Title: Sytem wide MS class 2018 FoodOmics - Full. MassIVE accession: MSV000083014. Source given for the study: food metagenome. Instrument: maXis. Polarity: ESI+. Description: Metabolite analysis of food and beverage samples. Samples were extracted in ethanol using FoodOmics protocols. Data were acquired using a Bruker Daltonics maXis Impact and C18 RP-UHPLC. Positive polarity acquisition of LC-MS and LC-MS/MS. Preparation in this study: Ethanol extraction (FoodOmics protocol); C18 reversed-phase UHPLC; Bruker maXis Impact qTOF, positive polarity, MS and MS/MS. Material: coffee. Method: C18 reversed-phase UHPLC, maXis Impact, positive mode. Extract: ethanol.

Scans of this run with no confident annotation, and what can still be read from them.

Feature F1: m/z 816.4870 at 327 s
86.0966 <13> [C5H12N+]
136.0756 <100> [C8H10NO+]
245.1854 <13> [C12H25N2O3+]
338.2078 <55>
473.2759 <33>
501.2712 <90>
502.2753 <26>
572.3077 <87> [C29H42N5O7+]
573.3104 <29>
685.3928 <17>
Assignment: Ion C41H66N7O10+, likely [M+H]+ of C41H65N7O10; structure open.

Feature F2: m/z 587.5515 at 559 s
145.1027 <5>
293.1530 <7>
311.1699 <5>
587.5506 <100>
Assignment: Best ion formula, uncertain: C36H72N2NaO2+. This ion alone may not settle the call.

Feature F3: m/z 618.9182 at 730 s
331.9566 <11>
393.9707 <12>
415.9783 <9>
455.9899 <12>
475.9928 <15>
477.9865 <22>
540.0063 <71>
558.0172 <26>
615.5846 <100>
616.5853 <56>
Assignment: Likely inorganic or metal-containing ion. A better scan would help confirm this.
